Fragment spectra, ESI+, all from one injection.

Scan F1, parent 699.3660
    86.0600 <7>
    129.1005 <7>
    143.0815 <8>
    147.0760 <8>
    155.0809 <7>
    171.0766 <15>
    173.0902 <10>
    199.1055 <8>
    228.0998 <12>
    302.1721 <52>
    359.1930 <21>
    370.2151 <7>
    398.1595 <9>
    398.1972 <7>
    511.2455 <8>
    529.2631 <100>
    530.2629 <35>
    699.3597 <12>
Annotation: Low-mass fragments fit 171.0766 C7H11N2O3+, 143.0815 C6H11N2O2+, 86.0600 C4H8NO+. Formula: undetermined. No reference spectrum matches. Observed at 181 s.

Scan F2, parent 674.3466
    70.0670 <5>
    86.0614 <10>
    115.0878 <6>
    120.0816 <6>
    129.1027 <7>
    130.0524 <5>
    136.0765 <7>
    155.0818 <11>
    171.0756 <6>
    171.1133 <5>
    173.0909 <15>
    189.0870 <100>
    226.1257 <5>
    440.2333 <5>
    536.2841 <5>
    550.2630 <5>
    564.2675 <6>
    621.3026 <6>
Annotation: Low-mass fragments fit 155.0818 C7H11N2O2+, 136.0765 C8H10NO+, 129.1027 C6H13N2O+, 120.0816 C8H10N+. Formula: undetermined. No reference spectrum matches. Observed at 197 s.

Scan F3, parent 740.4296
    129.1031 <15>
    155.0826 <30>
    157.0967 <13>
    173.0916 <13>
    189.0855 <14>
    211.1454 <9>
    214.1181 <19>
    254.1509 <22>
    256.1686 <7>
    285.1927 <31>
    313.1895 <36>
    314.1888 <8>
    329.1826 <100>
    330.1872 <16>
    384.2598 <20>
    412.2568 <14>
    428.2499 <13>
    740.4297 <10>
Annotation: Low-mass fragments fit 155.0826 C7H11N2O2+, 129.1031 C6H13N2O+. Formula: undetermined. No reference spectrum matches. Observed at 202 s.

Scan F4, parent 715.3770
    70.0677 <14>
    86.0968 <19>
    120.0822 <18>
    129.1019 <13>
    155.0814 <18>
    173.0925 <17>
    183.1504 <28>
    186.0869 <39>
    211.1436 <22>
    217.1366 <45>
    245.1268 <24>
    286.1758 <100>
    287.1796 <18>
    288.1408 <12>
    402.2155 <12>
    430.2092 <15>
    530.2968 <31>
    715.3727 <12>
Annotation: Low-mass fragments fit 173.0925 C7H13N2O3+, 86.0968 C5H12N+. Formula: undetermined. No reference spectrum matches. Observed at 212 s.

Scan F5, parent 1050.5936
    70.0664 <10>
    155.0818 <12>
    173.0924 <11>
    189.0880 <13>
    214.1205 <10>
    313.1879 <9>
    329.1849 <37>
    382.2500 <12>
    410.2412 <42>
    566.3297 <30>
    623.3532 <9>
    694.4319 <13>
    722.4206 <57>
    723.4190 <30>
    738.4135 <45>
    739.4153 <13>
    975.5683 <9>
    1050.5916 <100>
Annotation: Low-mass fragments fit 173.0924 C7H13N2O3+, 155.0818 C7H11N2O2+. Formula: undetermined. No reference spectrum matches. Observed at 220 s.

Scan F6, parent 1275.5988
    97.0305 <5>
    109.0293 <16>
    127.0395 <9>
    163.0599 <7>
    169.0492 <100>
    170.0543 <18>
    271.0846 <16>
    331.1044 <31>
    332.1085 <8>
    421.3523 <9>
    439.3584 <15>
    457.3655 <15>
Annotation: Low-mass fragments fit 127.0395 C6H7O3+, 109.0293 C6H5O2+. Formula: undetermined. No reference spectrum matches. Observed at 307 s.

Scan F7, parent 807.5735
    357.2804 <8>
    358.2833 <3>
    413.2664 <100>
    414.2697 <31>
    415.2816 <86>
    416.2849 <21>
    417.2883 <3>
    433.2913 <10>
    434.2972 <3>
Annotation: The ion is C48H80NaO8+. Observed at 366 s.

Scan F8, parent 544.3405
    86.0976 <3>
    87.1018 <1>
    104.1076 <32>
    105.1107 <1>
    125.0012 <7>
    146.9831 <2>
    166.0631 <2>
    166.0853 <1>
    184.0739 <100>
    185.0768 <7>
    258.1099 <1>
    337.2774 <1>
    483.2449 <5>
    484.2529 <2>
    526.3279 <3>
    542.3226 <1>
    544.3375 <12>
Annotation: Best ion formula, uncertain: C26H52NNaO7P+. Another ion of the same compound would help confirm this. Observed at 383 s.
Annotated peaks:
  104.1076 C5H14NO+
  125.0012 C2H6O4P+
  544.3375 C26H52NNaO7P+ precursor

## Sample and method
Source: Acinonyx jubatus
MS platform: maXis
This injection: health: unhealthy; method: C18 positive ESI maXis; material: feces; time: Day 9
Study: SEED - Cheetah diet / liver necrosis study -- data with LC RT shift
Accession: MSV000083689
